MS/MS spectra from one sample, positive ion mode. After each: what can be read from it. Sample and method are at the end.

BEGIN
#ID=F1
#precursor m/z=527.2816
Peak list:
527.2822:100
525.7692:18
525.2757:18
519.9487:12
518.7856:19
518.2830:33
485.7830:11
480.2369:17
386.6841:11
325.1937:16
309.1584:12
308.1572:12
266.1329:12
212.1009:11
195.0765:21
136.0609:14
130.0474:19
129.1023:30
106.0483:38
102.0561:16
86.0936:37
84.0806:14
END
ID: Small ions: 129.1023 C6H13N2O+, 106.0483 C3H8NO3+, 84.0806 C5H10N+. Commonly read as 84.0806 (lysine or pipecolate immonium), though other structures fit. No confident formula. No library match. RT 3.7 min.

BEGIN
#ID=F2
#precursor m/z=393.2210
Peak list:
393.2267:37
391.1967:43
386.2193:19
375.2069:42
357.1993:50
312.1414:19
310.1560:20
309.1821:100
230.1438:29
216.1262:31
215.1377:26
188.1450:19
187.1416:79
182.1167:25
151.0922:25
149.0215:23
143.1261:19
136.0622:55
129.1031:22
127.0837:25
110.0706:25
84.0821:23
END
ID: Precursor loses 2 H2O to 357.1993. No confident formula. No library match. RT 3.5 min.

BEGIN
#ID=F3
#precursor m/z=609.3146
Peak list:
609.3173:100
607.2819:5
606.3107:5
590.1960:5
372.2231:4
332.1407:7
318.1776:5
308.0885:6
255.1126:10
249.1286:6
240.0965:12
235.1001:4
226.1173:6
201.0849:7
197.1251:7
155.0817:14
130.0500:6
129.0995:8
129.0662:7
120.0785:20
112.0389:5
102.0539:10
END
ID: Small ions: 130.0500 C5H8NO3+, 112.0389 C5H6NO2+, 102.0539 C4H8NO2+. No confident formula. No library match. RT 4.5 min.

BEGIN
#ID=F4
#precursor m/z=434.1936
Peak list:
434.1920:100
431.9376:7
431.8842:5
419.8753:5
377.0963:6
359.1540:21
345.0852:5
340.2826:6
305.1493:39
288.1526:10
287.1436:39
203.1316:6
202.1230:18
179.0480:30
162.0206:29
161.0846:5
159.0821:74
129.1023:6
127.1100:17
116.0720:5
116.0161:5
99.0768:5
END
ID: Precursor loses C5H7NO3 to 305.1493. Small ions: 129.1023 C6H13N2O+. Ranked ion formulas (unconfirmed): C18H32N3O7S+ (66% of fragment height). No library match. RT 4.7 min.

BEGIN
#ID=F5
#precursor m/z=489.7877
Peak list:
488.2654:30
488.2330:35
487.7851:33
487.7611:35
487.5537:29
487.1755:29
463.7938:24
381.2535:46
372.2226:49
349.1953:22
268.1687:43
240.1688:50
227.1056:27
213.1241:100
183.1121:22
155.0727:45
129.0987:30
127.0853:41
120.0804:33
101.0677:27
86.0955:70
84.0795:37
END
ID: Small ions: 120.0804 C8H10N+, 86.0955 C5H12N+, 84.0795 C5H10N+. Commonly read as 120.0804 (phenylalanine immonium), 86.0955 (leucine or isoleucine immonium), 84.0795 (lysine or pipecolate immonium), though other structures fit. No confident formula. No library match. RT 4.1 min.

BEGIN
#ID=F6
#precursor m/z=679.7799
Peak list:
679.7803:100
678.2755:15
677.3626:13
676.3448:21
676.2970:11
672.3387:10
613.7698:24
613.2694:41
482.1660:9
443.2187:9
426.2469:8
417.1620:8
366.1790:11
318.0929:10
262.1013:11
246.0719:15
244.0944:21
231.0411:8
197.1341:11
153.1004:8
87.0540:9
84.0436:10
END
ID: Small ions: 87.0540 C3H7N2O+, 84.0436 C4H6NO+. Commonly read as 84.0436 (glutamate or glutamine fragment), though other structures fit. No confident formula. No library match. RT 3.8 min.

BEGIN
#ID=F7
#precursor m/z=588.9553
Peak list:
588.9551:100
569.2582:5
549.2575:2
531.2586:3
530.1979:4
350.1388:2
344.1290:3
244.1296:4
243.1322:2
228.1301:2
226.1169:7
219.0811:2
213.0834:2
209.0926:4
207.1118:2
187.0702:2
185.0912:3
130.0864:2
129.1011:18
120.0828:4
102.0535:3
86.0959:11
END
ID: Small ions: 102.0535 C4H8NO2+, 86.0959 C5H12N+. Commonly read as 86.0959 (leucine or isoleucine immonium), though other structures fit. No confident formula. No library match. RT 4.4 min.

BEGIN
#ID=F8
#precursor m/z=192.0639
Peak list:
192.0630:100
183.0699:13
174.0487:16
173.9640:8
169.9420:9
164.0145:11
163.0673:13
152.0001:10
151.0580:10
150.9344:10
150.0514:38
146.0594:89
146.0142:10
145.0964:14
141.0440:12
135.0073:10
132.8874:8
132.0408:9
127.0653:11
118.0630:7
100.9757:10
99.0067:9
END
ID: Tentative composition C10H10NO3+. RT 4.7 min.

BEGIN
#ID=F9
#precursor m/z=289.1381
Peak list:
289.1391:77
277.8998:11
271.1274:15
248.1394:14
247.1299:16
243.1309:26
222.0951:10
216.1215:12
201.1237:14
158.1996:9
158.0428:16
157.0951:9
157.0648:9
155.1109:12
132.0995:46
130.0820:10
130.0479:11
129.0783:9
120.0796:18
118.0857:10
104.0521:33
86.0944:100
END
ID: Composition C12H21N2O6+; not identified further. A better scan would help confirm this. RT 3.8 min.

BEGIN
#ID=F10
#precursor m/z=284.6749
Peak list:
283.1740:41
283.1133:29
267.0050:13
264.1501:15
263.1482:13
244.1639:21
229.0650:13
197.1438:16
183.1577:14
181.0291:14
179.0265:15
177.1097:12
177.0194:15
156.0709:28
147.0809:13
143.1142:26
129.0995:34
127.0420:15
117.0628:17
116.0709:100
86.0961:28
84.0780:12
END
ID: No confident formula. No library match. RT 3.6 min.

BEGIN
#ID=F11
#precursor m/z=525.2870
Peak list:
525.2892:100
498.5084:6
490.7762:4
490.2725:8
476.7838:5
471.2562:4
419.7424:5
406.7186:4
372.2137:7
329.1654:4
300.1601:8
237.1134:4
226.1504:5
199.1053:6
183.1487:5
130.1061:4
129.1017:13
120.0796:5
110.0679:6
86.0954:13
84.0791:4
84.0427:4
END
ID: Small ions: 129.1017 C6H13N2O+, 120.0796 C8H10N+, 86.0954 C5H12N+. Commonly read as 120.0796 (phenylalanine immonium), 86.0954 (leucine or isoleucine immonium), though other structures fit. No confident formula. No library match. RT 4.3 min.

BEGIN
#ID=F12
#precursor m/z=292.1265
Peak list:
275.0842:10
271.0082:9
251.0579:15
234.9911:11
233.0619:9
221.1419:10
218.0412:9 (C9H9NNaO4+ loss of C3H10N2)
209.1424:10
188.0698:34 (C11H10NO2+)
182.0784:12 (C7H13NNaO3+)
166.0847:21 (C9H12NO2+)
156.0118:11
146.0595:11 (C9H8NO+)
136.0743:14 (C8H10NO+)
134.0457:15 (C7H6N2O+•)
132.0096:9
128.9584:11
127.0790:9
120.0800:27 (C8H10N+)
87.0983:9
86.0954:100 (C5H12N+)
84.0440:9 (C4H6NO+)
END
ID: Tentative composition C12H19N3NaO4+. RT 3.4 min.

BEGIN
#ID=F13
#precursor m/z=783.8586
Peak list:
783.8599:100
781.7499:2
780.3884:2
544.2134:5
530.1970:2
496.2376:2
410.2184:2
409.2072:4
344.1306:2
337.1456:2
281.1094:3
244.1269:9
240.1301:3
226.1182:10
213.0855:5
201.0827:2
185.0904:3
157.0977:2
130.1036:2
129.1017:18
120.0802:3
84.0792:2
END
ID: Small ions: 129.1017 C6H13N2O+, 120.0802 C8H10N+, 84.0792 C5H10N+. Commonly read as 120.0802 (phenylalanine immonium), though other structures fit. No confident formula. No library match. RT 4.5 min.

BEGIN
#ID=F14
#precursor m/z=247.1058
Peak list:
237.0745:9
236.0583:11
235.0873:10
229.0935:40
223.0411:10
219.0725:12
207.0522:9
205.0906:17
205.0188:15
201.9871:12
201.1002:100 (C12H13N2O+ loss of CH2O2)
200.0285:12
188.0683:92 (C11H10NO2+ loss of C2H5NO)
161.0184:12
160.0931:12
159.0909:42 (C10H11N2+ loss of C3H4O3)
146.0604:15
141.0530:11 (C7H9O3+)
135.0023:10
131.0869:10
130.0599:19
116.9847:9
END
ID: Tentatively N-Acetyltryptophan, CC(=O)NC(Cc1c[nH]c2ccccc12)C(=O)O (C13H14N2O3, [M+H]+). Likely class: Carboxylic acids and derivatives. RT 4.4 min.
Structure candidates for C13H14N2O3 [M+H]+, most likely first: N-Acetyltryptophan, CC(=O)NC(Cc1c[nH]c2ccccc12)C(=O)O, p=58%; O=C(O)C(Cc1c[nH]c2ccccc12)N=CCO, p=3%; not listed, p=39%

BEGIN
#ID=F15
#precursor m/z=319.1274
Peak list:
303.1015:14
303.0559:6
302.1014:100 (C16H16NO5+ loss of NH3)
301.1156:76 (C16H17N2O4+ loss of H2O)
276.0060:6
256.0982:37
255.1094:45 (C15H15N2O2+ loss of CH2O2 + H2O)
242.0966:6
237.1016:7 (C15H13N2O+ loss of CH6O4)
228.1197:7
227.1182:21
227.0818:8
223.0692:5 (C10H11N2O4+ loss of C6H8O)
213.1024:8
210.9698:6
210.0934:6
201.0794:5
197.0848:6
182.0954:10 (C13H12N+)
172.0713:7
162.0513:5
138.0545:5 (C7H8NO2+)
END
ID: Likely formula C16H18N2O5 ([M+H]+, ion C16H19N2O5+). A better scan would help confirm this. RT 4.7 min.
Structure candidates for C16H18N2O5 [M+H]+, most likely first: C=CC1=C(C)C(=O)NC1(O)C=C1NC(=O)C(CCC(=O)O)=C1C, p=17%; C=CC1=C(C)C(=O)NC1=CC1(O)NC(=O)C(CCC(=O)O)=C1C, p=7%; C=CC1=C(C)C(O)(C=C2NC(=O)C(CCC(=O)O)=C2C)NC1=O, p=5%; not listed, p=71%

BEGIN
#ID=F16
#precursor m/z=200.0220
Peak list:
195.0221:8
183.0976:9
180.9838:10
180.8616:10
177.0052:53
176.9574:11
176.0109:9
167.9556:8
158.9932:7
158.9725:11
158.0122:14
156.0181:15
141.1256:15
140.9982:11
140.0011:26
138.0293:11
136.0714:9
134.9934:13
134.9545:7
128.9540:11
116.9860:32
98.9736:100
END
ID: Probably not a sample metabolite as such: calcium adduct ion, CaC6H10NO4+. A better scan would help confirm this. RT 3.6 min.

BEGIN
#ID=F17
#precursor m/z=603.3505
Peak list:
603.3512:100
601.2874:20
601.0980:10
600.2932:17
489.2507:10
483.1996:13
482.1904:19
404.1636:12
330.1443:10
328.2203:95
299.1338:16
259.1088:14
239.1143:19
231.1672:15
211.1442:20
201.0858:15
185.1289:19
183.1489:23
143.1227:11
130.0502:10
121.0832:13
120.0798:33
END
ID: Small ions: 120.0798 C8H10N+. Commonly read as 120.0798 (phenylalanine immonium), though other structures fit. No confident formula. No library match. RT 4.7 min.

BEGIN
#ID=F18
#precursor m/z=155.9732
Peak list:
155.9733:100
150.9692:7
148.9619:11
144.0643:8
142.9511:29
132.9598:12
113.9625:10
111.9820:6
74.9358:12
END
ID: Precursor loses C2H2O to 113.9625, CO2 to 111.9820. No confident formula. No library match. RT 4.6 min.

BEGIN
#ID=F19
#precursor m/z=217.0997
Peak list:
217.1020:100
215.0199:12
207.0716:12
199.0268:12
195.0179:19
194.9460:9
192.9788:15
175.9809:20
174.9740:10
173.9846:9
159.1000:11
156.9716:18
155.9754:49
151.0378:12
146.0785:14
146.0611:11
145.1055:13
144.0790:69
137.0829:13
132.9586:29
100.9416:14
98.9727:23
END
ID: No confident formula. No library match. RT 3.4 min.

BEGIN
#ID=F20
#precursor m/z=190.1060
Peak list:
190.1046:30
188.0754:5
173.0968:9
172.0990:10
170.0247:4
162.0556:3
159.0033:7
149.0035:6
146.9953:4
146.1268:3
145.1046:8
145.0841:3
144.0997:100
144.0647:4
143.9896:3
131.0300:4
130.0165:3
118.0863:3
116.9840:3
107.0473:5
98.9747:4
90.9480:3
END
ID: Composition C8H16NO4+; not identified further. A better scan would help confirm this. RT 3.6 min.

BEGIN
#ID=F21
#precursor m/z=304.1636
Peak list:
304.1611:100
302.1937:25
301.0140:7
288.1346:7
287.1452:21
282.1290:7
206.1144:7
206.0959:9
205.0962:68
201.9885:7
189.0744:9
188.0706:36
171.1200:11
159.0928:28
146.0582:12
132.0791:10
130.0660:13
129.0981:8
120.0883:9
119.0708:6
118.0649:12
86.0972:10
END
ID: Small ions: 132.0791 C9H10N+, 118.0649 C8H8N+. No confident formula. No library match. RT 3.9 min.

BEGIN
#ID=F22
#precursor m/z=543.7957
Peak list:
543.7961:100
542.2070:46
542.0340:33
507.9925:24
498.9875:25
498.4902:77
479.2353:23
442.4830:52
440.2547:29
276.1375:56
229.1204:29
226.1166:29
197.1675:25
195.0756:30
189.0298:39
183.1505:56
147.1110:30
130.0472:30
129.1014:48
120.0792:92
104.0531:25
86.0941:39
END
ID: Small ions: 147.1110 C6H15N2O2+, 120.0792 C8H10N+. Commonly read as 120.0792 (phenylalanine immonium), though other structures fit. No confident formula. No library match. RT 4.2 min.

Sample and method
Source: Mus musculus
Mass spectrometer: maXis
Project: CalTech murine model autism study
